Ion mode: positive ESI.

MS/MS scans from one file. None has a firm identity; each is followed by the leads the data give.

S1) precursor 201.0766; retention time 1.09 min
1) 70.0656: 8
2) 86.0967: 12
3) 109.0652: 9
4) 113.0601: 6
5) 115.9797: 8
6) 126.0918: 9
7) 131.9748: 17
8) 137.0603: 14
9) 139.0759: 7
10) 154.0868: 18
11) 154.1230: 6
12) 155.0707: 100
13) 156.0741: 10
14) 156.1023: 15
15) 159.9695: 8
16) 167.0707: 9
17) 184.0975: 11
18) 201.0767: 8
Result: Neutral losses: CH2O2 to 155.0707, CH2O2 + H2O to 137.0603. Small ions: 167.0707 C9H11O3+, 155.0707 C8H11O3+, 139.0759 C8H11O2+, 137.0603 C8H9O2+, 113.0601 C6H9O2+, 109.0652 C7H9O+, 70.0656 C4H8N+.

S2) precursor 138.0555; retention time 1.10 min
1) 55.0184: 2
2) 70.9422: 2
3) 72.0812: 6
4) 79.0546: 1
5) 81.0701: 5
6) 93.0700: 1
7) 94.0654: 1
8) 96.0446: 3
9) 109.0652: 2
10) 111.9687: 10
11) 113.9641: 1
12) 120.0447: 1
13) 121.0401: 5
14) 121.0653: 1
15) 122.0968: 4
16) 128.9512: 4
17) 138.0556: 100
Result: Best ion formula, uncertain: C7H8NO2+. The call may need more than this one scan.

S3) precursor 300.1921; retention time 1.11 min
1) 70.0656: 100 (C4H8N+)
2) 72.0812: 11 (C4H10N+)
3) 84.0810: 18 (C5H10N+)
4) 86.0967: 54 (C5H12N+)
5) 114.0666: 7 (C4H8N3O+)
6) 116.0710: 44 (C5H10NO2+)
7) 130.0867: 7 (C6H12NO2+)
8) 141.1028: 42 (C7H13N2O+)
9) 142.0868: 40 (C7H12NO2+)
10) 157.1338: 16 (C8H17N2O+)
11) 158.1179: 8 (C8H16NO2+)
12) 169.0976: 27 (C8H13N2O2+)
13) 199.1813: 7 (C11H23N2O+)
14) 229.1551: 69 (C11H21N2O3+)
15) 230.1587: 8
16) 266.0663: 12
17) 283.0717: 13
18) 300.1926: 18 (precursor)
Result: Tentatively Ala-Pro-Ile, CCC(C)C(NC(=O)C1CCCN1C(=O)C(C)N)C(=O)O or a related isomer (C14H25N3O4, [M+H]+). Confidence 0.51.
Structure candidates for C14H25N3O4 [M+H]+, most likely first: 0.10 Ala-Pro-Ile, CCC(C)C(NC(=O)C1CCCN1C(=O)C(C)N)C(=O)O; 0.05 Ala-Pro-Leu, CC(C)CC(NC(=O)C1CCCN1C(=O)C(C)N)C(=O)O; 0.85 none of these

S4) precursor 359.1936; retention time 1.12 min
1) 70.0656: 7 (C4H8N+)
2) 72.0812: 7 (C4H10N+)
3) 84.0810: 7 (C5H10N+)
4) 86.0967: 42 (C5H12N+)
5) 109.1015: 4 (C8H13+)
6) 116.0710: 5 (C5H10NO2+)
7) 129.1027: 3 (C6H13N2O+)
8) 132.1024: 4 (C6H14NO2+)
9) 184.1086: 2
10) 185.1655: 5 (C10H21N2O+)
11) 199.1813: 11 (C11H23N2O+)
12) 227.1758: 4 (C12H23N2O2+)
13) 267.1820: 3 (C13H23N4O2+)
14) 295.1770: 7 (C14H23N4O3+)
15) 313.1875: 21 (C14H25N4O4+)
16) 314.1909: 4
17) 343.1986: 2
18) 359.1933: 100 (precursor)
Result: C15H27N4O6+; most likely C15H26N4O6 as [M+H]+. No structure assigned. Confidence 0.72.

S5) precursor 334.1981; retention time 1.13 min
1) 70.0656: 17 (C4H8N+)
2) 74.0604: 42 (C3H8NO+)
3) 84.0446: 12 (C4H6NO+)
4) 84.0810: 11 (C5H10N+)
5) 86.0966: 33 (C5H12N+)
6) 112.0760: 18 (C6H10NO+)
7) 116.0709: 18 (C5H10NO2+)
8) 130.0868: 100 (C6H12NO2+)
9) 132.1024: 17 (C6H14NO2+)
10) 157.0974: 40 (C7H13N2O2+)
11) 159.0919: 25 (C10H11N2+)
12) 175.1082: 77 (C7H15N2O3+)
13) 180.1024: 32 (C10H14NO2+)
14) 185.0927: 10 (C8H13N2O3+)
15) 203.1034: 69 (C8H15N2O4+)
16) 233.1499: 20 (C10H21N2O4+)
17) 272.1609: 31 (C12H22N3O4+)
18) 317.1136: 13
Result: Tentatively Thr-Thr-Leu, CC(C)CC(NC(=O)C(NC(=O)C(N)C(C)O)C(C)O)C(=O)O or a related isomer (C14H27N3O6, [M+H]+). Class: Polypeptides. Confidence 0.51.
Structure candidates for C14H27N3O6 [M+H]+, most likely first: 0.15 Thr-Thr-Leu, CC(C)CC(NC(=O)C(NC(=O)C(N)C(C)O)C(C)O)C(=O)O; 0.11 Thr-Thr-Ile, CCC(C)C(NC(=O)C(NC(=O)C(N)C(C)O)C(C)O)C(=O)O; 0.74 none of these

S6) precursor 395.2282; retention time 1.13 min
1) 70.0656: 25 (C4H8N+)
2) 72.0813: 52 (C4H10N+)
3) 84.0811: 29 (C5H10N+)
4) 186.1244: 40 (C8H16N3O2+)
5) 324.1896: 58 (C14H27N3NaO4+)
6) 395.2275: 100 (precursor)
Result: C17H32N4NaO5+; most likely C17H32N4O5 as [M+Na]+. No structure assigned. Class: Polypeptides. Another ion of the same compound would help confirm this. Confidence 0.85.

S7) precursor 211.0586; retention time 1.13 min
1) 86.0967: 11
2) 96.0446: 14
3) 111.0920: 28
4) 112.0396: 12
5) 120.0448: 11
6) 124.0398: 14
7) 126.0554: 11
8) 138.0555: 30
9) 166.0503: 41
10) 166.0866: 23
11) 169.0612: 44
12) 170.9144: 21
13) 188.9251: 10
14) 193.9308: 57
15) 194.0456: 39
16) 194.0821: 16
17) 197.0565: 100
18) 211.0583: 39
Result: Small ions: 169.0612 C7H9N2O3+, 138.0555 C7H8NO2+.

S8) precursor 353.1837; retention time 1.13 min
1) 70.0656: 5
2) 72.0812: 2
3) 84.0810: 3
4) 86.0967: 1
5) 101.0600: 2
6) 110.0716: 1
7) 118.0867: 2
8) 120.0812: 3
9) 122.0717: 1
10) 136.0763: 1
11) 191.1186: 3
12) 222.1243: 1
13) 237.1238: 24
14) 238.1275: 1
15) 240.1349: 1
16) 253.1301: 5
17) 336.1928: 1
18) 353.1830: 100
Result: Small ions: 120.0812 C8H10N+, 118.0867 C5H12NO2+, 101.0600 C5H9O2+, 84.0810 C5H10N+, 72.0812 C4H10N+, 70.0656 C4H8N+.

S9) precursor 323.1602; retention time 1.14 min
1) 55.0548: 15 (C4H7+)
2) 70.0655: 22 (C4H8N+)
3) 72.0812: 17 (C4H10N+)
4) 84.0810: 24 (C5H10N+)
5) 86.0967: 39 (C5H12N+)
6) 96.0445: 13 (C5H6NO+)
7) 101.0600: 25 (C5H9O2+)
8) 120.0811: 25 (C8H10N+)
9) 124.0397: 71 (C6H6NO2+)
10) 129.1027: 15 (C6H13N2O+)
11) 130.0867: 8 (C6H12NO2+)
12) 205.0978: 68 (C11H13N2O2+)
13) 206.1010: 10
14) 207.1134: 20 (C11H15N2O2+)
15) 219.1491: 8 (C13H19N2O+)
16) 223.1079: 16 (C11H15N2O3+)
17) 261.1238: 16 (C14H17N2O3+)
18) 323.1598: 100 (precursor)
Result: Best ion formula, uncertain: C16H23N2O5+. The call may need more than this one scan. Confidence 0.65.

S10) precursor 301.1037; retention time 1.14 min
1) 70.0655: 36 (C4H8N+)
2) 72.0812: 12 (C4H10N+)
3) 84.0811: 10 (C5H10N+)
4) 86.0967: 18 (C5H12N+)
5) 110.0604: 8 (C6H8NO+)
6) 114.0666: 55
7) 130.0869: 8 (C6H12NO2+)
8) 141.1029: 12 (C7H13N2O+)
9) 142.0866: 34 (C7H12NO2+)
10) 169.0975: 9 (C8H13N2O2+)
11) 204.0662: 27 (C11H10NO3+)
12) 206.0455: 7 (C10H8NO4+)
13) 220.0612: 9 (C11H10NO4+)
14) 229.1551: 22
15) 230.0448: 10 (C12H8NO4+)
16) 248.0558: 31 (C12H10NO5+)
17) 266.0663: 100 (C12H12NO6+)
18) 267.0700: 14
Result: Tentatively O=C(O)CCC(Nc1c(O)cccc1C(=O)O)C(=O)O or a related isomer (C12H13NO7, [M+NH4]+). Confidence 0.55.
Structure candidates for C12H13NO7 [M+NH4]+, most likely first: 0.27 O=C(O)CCC(Nc1c(O)cccc1C(=O)O)C(=O)O; 0.21 O=C(O)CCC(Nc1cc(C(=O)O)ccc1O)C(=O)O; 0.52 none of these

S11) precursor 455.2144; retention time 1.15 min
1) 70.0655: 12 (C4H8N+)
2) 72.0812: 8 (C4H10N+)
3) 84.0810: 3
4) 86.0967: 8 (C5H12N+)
5) 116.0709: 55 (C5H10NO2+)
6) 122.0604: 3
7) 129.1027: 3
8) 195.0772: 52 (C9H11N2O3+)
9) 196.0807: 5
10) 223.0717: 100 (C10H11N2O4+)
11) 224.0753: 11
12) 229.1551: 13 (C11H21N2O3+)
13) 232.1448: 2
14) 294.1453: 14 (C14H20N3O4+)
15) 322.1402: 23 (C15H20N3O5+)
16) 323.1435: 4
Result: Best ion formula, uncertain: C20H31N4O8+. The call may need more than this one scan. Confidence 0.61.

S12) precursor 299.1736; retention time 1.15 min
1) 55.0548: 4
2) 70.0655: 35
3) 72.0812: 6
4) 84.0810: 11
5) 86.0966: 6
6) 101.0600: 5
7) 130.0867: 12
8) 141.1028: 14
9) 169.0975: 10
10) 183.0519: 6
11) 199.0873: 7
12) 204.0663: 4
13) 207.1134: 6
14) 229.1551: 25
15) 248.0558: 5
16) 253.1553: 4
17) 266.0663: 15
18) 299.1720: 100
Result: Small ions: 169.0975 C8H13N2O2+, 141.1028 C7H13N2O+, 130.0867 C6H12NO2+, 101.0600 C5H9O2+, 86.0966 C5H12N+, 84.0810 C5H10N+, 72.0812 C4H10N+, 70.0655 C4H8N+, 55.0548 C4H7+.

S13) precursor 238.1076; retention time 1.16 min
1) 55.0548: 7 (C4H7+)
2) 101.0600: 11 (C5H9O2+)
3) 110.0603: 6 (C6H8NO+)
4) 120.0811: 5 (C8H10N+)
5) 140.0711: 10 (C7H10NO2+)
6) 146.0969: 15 (C10H12N+)
7) 164.1073: 23 (C10H14NO+)
8) 170.9144: 7
9) 174.0918: 5 (C11H12NO+)
10) 176.1074: 8 (C11H14NO+)
11) 192.0661: 6 (C10H10NO3+)
12) 192.1024: 100 (C11H14NO2+)
13) 193.1059: 13
14) 193.9307: 15
15) 210.1130: 14 (C11H16NO3+)
16) 221.1288: 42
17) 222.1128: 10
18) 238.1063: 17 (precursor)
Result: C12H16NO4+; most likely C12H15NO4 as [M+H]+. No structure assigned. Confidence 0.71.
Structure candidates for C12H15NO4 [M+H]+, most likely first: 0.05 CC1OC(=O)C(n2c(C=O)ccc2CO)C1C; 0.04 CC1OC(=O)Cn2c(C=O)ccc2C(O)C1C; 0.03 CC(C)=CC=C1C=C(C(=O)O)NC(C(=O)O)C1; 0.88 none of these

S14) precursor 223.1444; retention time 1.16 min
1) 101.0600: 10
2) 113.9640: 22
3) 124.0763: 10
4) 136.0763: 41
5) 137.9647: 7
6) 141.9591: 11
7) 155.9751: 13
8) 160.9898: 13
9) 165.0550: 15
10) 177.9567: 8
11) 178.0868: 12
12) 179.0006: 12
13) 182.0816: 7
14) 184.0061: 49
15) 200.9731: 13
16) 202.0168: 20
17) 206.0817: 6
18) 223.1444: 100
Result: Neutral losses: C2H7N to 178.0868. Small ions: 136.0763 C8H10NO+, 124.0763 C7H10NO+, 101.0600 C5H9O2+.

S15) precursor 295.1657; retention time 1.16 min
1) 55.0548: 10 (C4H7+)
2) 69.0703: 5 (C5H9+)
3) 83.0494: 4
4) 84.0446: 4
5) 84.0810: 4
6) 86.0966: 100 (C5H12N+)
7) 87.1000: 6
8) 101.0600: 19 (C5H9O2+)
9) 120.0812: 10 (C8H10N+)
10) 136.0762: 4 (C8H10NO+)
11) 149.1077: 7 (C9H13N2+)
12) 165.0550: 3
13) 166.0866: 6 (C9H12NO2+)
14) 177.1028: 17 (C10H13N2O+)
15) 182.0818: 7 (C9H12NO3+)
16) 195.1136: 12 (C10H15N2O2+)
17) 231.1133: 4
18) 295.1657: 50 (precursor)
Result: [M+H]+ of C15H22N2O4; probably Ile-Tyr, CCC(C)C(N)C(=O)NC(Cc1ccc(O)cc1)C(=O)O or a near isomer. Class: Carboxylic acids and derivatives. Confidence 0.75.
Structure candidates for C15H22N2O4 [M+H]+, most likely first: 0.17 H-Leu-Tyr-OH, CC(C)CC(N)C(=O)NC(Cc1ccc(O)cc1)C(=O)O; 0.10 Ile-Tyr, CCC(C)C(N)C(=O)NC(Cc1ccc(O)cc1)C(=O)O; 0.73 none of these

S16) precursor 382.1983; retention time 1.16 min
1) 84.0811: 26 (C5H10N+)
2) 120.0812: 16 (C8H10N+)
3) 136.0762: 12 (C8H10NO+)
4) 173.1290: 100 (C8H17N2O2+)
5) 174.1324: 11
6) 201.1243: 25 (C9H17N2O3+)
Result: Tentatively Thr-Val-Tyr, CC(C)C(NC(=O)C(N)C(C)O)C(=O)NC(Cc1ccc(O)cc1)C(=O)O or a related isomer (C18H27N3O6, [M+H]+). Confidence 0.52.
Structure candidates for C18H27N3O6 [M+H]+, most likely first: 0.19 Thr-Val-Tyr, CC(C)C(NC(=O)C(N)C(C)O)C(=O)NC(Cc1ccc(O)cc1)C(=O)O; 0.05 Val-Thr-Tyr, CC(C)C(N)C(=O)NC(C(=O)NC(Cc1ccc(O)cc1)C(=O)O)C(C)O; 0.05 Ser-Ile-Tyr, CCC(C)C(NC(=O)C(N)CO)C(=O)NC(Cc1ccc(O)cc1)C(=O)O; 0.71 none of these

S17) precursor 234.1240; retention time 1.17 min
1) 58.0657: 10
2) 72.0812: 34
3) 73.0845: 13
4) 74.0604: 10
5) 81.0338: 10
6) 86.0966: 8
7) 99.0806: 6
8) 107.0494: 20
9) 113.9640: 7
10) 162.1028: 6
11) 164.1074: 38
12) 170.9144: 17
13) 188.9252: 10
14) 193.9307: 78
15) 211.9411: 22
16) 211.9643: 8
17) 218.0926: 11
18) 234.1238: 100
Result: Best ion formula, uncertain: C12H16N3O2+. The call may need more than this one scan.

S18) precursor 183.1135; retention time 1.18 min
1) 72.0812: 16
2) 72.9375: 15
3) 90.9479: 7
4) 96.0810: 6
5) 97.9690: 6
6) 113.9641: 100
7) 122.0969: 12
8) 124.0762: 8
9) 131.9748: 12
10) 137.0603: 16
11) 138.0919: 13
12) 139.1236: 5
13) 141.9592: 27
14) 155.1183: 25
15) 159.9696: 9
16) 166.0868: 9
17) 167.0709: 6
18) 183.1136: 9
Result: Best ion formula, uncertain: C9H15N2O2+. The call may need more than this one scan. Much of the strong signal is not assigned to this ion.

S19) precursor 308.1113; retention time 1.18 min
1) 55.0548: 2 (C4H7+)
2) 60.0449: 1 (C2H6NO+)
3) 70.0656: 5 (C4H8N+)
4) 72.0812: 2 (C4H10N+)
5) 84.0810: 6 (C5H10N+)
6) 86.0967: 5 (C5H12N+)
7) 101.0600: 3 (C5H9O2+)
8) 120.0812: 15 (C8H10N+)
9) 129.1026: 1
10) 130.0868: 2 (C6H12NO2+)
11) 166.0867: 6 (C9H12NO2+)
12) 191.1185: 6
13) 209.1290: 2
14) 260.0898: 6 (C12H15NNaO4+)
15) 271.1115: 3
16) 282.1931: 2
17) 291.1342: 2
18) 308.1110: 100 (precursor)
Result: Best ion formula, uncertain: C13H19NNaO6+. Another ion of the same compound would help confirm this. Confidence 0.65.

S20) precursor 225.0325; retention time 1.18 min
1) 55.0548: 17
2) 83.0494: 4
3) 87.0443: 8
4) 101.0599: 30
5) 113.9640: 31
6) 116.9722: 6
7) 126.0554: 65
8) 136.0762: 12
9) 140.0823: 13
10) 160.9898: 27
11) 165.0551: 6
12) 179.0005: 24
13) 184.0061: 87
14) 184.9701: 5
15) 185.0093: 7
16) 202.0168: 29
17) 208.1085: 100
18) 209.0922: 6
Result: Small ions: 126.0554 C6H8NO2+, 87.0443 C4H7O2+, 55.0548 C4H7+.

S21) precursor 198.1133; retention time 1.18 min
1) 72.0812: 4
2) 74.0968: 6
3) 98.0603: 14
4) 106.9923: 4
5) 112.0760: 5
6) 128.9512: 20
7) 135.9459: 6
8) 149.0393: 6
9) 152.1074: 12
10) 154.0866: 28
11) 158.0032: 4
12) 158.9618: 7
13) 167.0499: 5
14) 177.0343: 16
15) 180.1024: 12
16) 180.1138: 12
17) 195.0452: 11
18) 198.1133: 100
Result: Best ion formula, uncertain: C10H16NO3+. Another ion of the same compound would help confirm this.

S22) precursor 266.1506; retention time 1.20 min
1) 87.0443: 7 (C4H7O2+)
2) 101.0600: 5 (C5H9O2+)
3) 114.0917: 9 (C6H12NO+)
4) 121.0652: 39 (C8H9O+)
5) 122.0718: 18 (C6H8N3+)
6) 123.0751: 4
7) 144.0483: 4
8) 146.0929: 100 (C5H12N3O2+)
9) 147.0962: 6
10) 166.0867: 5 (C9H12NO2+)
11) 167.0820: 4
12) 176.1075: 13 (C11H14NO+)
13) 192.1025: 7 (C11H14NO2+)
14) 204.1025: 12 (C12H14NO2+)
15) 207.0658: 30
16) 208.0692: 4
17) 222.1129: 7 (C12H16NO3+)
18) 266.1505: 12 (precursor)
Result: Best ion formula, uncertain: C13H20N3O3+. Confidence 0.71.

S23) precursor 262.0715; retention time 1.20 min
1) 84.0447: 13 (C4H6NO+)
2) 86.0967: 75
3) 100.0759: 10
4) 109.0288: 6 (C6H5O2+)
5) 132.1024: 25
6) 150.0589: 6
7) 164.9304: 6
8) 174.0555: 8 (C10H8NO2+)
9) 188.0712: 55 (C11H10NO2+)
10) 189.0747: 6
11) 198.1133: 6
12) 208.0975: 6
13) 216.0659: 7 (C12H10NO3+)
14) 234.0765: 95 (C12H12NO4+)
15) 235.0800: 14
16) 244.1186: 6
17) 245.0924: 11
18) 262.0714: 100 (precursor)
Result: Best ion formula, uncertain: C13H12NO5+. Confidence 0.50.

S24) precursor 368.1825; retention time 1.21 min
1) 60.0449: 5 (C2H6NO+)
2) 70.0655: 9 (C4H8N+)
3) 72.0811: 18 (C4H10N+)
4) 84.0810: 9 (C5H10N+)
5) 87.0554: 8 (C3H7N2O+)
6) 110.0715: 6 (C5H8N3+)
7) 114.0917: 9 (C6H12NO+)
8) 116.0710: 4 (C5H10NO2+)
9) 120.0811: 12 (C8H10N+)
10) 136.0762: 11 (C8H10NO+)
11) 157.0611: 6 (C6H9N2O3+)
12) 159.1130: 100 (C7H15N2O2+)
13) 160.1165: 7
14) 165.0547: 9 (C9H9O3+)
15) 166.0865: 11 (C9H12NO2+)
16) 182.0817: 19 (C9H12NO3+)
17) 187.1081: 27 (C8H15N2O3+)
18) 213.1239: 4
Result: Tentatively Ser-Val-Tyr, CC(C)C(NC(=O)C(N)CO)C(=O)NC(Cc1ccc(O)cc1)C(=O)O or a related isomer (C17H25N3O6, [M+H]+). Confidence 0.52.
Structure candidates for C17H25N3O6 [M+H]+, most likely first: 0.32 Ser-Val-Tyr, CC(C)C(NC(=O)C(N)CO)C(=O)NC(Cc1ccc(O)cc1)C(=O)O; 0.09 Val-Ser-Tyr, CC(C)C(N)C(=O)NC(CO)C(=O)NC(Cc1ccc(O)cc1)C(=O)O; 0.59 none of these

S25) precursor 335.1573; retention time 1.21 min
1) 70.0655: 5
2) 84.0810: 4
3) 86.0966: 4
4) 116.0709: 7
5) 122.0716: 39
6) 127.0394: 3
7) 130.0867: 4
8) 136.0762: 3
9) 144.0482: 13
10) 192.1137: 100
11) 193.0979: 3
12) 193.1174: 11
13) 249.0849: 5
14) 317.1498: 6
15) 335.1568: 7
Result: Formula candidates: C12H23N4O7+ (79% of fragment height). Small ions: 122.0716 C6H8N3+, 116.0709 C5H10NO2+, 70.0655 C4H8N+.
